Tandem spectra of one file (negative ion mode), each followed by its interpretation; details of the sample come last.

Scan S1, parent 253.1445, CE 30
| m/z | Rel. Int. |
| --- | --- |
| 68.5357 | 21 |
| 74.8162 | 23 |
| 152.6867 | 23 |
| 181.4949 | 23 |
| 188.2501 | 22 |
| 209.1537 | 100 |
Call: Ion formula C14H21O4-; adduct and structure open. A better scan would help confirm this. The spectrum may be mixed. Observed at 7.8 min.

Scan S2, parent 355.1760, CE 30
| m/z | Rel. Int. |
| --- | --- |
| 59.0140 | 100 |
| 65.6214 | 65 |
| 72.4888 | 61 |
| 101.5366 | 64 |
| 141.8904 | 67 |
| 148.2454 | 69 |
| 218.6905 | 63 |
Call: Ion formula probably C18H27O7-. A better scan would help confirm this. Some main peaks are unassigned, so the spectrum may be mixed. The spectrum may be mixed. Observed at 7.8 min.

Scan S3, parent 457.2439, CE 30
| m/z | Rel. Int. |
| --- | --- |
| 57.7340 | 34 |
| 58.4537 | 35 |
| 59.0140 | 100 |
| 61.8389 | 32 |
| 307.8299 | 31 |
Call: Ion formula probably C23H37O9-. This ion alone may not settle the call. Some main peaks are unassigned, so the spectrum may be mixed. The spectrum may be mixed. Observed at 7.8 min.

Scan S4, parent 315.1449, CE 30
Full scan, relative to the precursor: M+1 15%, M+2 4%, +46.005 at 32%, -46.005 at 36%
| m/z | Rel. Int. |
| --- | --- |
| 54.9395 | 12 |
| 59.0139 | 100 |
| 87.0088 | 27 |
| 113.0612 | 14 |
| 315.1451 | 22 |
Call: Ion formula probably C15H23O7-. Confidence 0.84. Observed at 7.8 min.
Peak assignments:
- m/z 315.1451 precursor
- m/z 113.0612 C6H9O2-
- m/z 87.0088 C3H3O3-
- m/z 59.0139 C2H3O2-

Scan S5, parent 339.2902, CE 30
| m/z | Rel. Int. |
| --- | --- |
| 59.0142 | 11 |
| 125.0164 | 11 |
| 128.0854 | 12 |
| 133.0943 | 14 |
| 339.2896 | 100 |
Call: Ion formula probably C21H39O3-. The spectrum may be mixed. Observed at 7.8 min.

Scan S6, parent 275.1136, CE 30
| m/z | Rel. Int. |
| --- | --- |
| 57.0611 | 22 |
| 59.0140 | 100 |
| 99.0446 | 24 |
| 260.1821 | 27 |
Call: C12H19O7-; most likely C12H20O7 as [M-H]-. No structure assigned. Confidence 0.72. The spectrum may be mixed. Observed at 7.8 min.
Peak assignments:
- m/z 99.0446 C5H7O2- (loss of C7H12O5)
- m/z 59.0140 C2H3O2-

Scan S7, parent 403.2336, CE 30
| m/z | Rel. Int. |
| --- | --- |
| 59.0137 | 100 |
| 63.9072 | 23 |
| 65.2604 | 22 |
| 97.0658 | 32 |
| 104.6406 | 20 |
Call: Ion formula probably C20H35O8-. Confidence 0.90. The spectrum may be mixed. Observed at 7.8 min.
Peak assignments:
- m/z 97.0658 C6H9O-
- m/z 59.0137 C2H3O2-

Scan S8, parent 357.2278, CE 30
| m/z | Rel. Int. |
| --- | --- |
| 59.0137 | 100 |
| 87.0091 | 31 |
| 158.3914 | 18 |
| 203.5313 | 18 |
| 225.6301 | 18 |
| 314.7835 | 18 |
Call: Ion formula C19H33O6-; adduct and structure open. Confidence 0.93. The spectrum may be mixed. Observed at 7.8 min.
Peak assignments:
- m/z 87.0091 C3H3O3-
- m/z 59.0137 C2H3O2-

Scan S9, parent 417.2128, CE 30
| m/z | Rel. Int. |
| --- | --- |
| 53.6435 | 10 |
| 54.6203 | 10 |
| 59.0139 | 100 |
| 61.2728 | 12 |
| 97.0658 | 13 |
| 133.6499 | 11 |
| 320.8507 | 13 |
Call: Ion formula probably C20H33O9-. Confidence 0.66. The spectrum may be mixed. Observed at 7.8 min.
Peak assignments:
- m/z 97.0658 C6H9O-
- m/z 59.0139 C2H3O2-

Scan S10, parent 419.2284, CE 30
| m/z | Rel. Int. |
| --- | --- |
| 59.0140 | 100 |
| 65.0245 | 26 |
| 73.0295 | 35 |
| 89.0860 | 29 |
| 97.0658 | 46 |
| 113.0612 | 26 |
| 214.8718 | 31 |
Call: Ion formula probably C20H35O9-. Confidence 0.62. The spectrum may be mixed. Observed at 7.8 min.
Peak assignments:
- m/z 113.0612 C6H9O2-
- m/z 97.0658 C6H9O-
- m/z 73.0295 C3H5O2-
- m/z 65.0245 CH5O3-
- m/z 59.0140 C2H3O2-

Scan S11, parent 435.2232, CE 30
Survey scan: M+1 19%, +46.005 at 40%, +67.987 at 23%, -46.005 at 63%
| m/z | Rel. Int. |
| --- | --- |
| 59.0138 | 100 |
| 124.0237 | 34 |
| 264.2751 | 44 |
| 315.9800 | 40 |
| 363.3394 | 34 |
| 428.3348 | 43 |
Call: Ion formula probably C20H35O10-. A better scan would help confirm this. Some main peaks are unassigned, so the spectrum may be mixed. Observed at 7.8 min.

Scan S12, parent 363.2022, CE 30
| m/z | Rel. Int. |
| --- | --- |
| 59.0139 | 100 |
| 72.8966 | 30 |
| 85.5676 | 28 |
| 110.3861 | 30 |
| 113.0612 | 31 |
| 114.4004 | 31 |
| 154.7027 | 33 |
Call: Ion formula C17H31O8-; adduct and structure open. Some main peaks are unassigned, so the spectrum may be mixed. The spectrum may be mixed. Observed at 7.8 min.

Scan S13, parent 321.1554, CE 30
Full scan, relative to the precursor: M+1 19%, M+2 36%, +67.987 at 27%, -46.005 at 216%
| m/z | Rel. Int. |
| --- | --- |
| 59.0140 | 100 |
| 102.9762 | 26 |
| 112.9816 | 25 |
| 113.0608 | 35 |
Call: Ion formula probably C14H25O8-. Confidence 0.79. Observed at 7.8 min.
Peak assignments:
- m/z 113.0608 C6H9O2-
- m/z 59.0140 C2H3O2-

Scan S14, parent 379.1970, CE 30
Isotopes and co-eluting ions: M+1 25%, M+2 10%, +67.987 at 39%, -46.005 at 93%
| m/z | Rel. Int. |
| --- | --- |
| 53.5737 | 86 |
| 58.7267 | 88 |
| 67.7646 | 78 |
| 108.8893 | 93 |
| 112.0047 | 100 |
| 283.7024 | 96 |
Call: Ion formula probably C17H31O9-. A better scan would help confirm this. Some main peaks are unassigned, so the spectrum may be mixed. Observed at 7.8 min.

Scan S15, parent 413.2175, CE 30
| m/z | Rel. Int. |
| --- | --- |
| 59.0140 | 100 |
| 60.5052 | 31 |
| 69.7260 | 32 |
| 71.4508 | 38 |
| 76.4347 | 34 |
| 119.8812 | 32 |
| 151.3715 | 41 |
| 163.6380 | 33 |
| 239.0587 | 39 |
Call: Ion formula probably C21H33O8-. Some main peaks are unassigned, so the spectrum may be mixed. The spectrum may be mixed. Observed at 7.8 min.

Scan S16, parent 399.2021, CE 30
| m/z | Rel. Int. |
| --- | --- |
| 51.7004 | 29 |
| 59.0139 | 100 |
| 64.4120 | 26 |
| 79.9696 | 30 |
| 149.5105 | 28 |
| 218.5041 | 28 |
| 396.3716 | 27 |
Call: Ion formula C20H31O8-; adduct and structure open. Some main peaks are unassigned, so the spectrum may be mixed. The spectrum may be mixed. Observed at 7.8 min.

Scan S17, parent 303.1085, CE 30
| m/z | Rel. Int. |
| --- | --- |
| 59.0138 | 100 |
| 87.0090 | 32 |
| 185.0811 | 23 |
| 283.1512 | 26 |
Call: Ion formula probably C13H19O8-. Confidence 0.90. The spectrum may be mixed. Observed at 7.8 min.
Peak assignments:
- m/z 185.0811 C9H13O4- (loss of C4H6O4)
- m/z 87.0090 C3H3O3-
- m/z 59.0138 C2H3O2-

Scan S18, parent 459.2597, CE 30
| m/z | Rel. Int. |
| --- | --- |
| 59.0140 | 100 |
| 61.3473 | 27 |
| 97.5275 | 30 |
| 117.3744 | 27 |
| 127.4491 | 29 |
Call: Ion formula probably C23H39O9-. A better scan would help confirm this. The spectrum may be mixed. Observed at 7.8 min.

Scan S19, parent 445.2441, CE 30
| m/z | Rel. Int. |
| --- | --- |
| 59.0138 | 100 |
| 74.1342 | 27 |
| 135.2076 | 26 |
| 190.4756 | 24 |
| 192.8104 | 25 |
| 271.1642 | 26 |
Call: Ion formula probably C22H37O9-. A better scan would help confirm this. Some main peaks are unassigned, so the spectrum may be mixed. The spectrum may be mixed. Observed at 7.8 min.

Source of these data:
Organism: Caenorhabditis elegans
Mass spectrometer: Thermo Orbitrap ID-X Tribrid
Medium: NGM plates with OP50, 51 mM NaCl
Material: whole worms (day 1 adults)
Time: day 1 adult
Genotype: osm-8(dr170) mutant
Method: negative mode lipidomics, C18
This injection: sample source: C.Elegans tissue
Project: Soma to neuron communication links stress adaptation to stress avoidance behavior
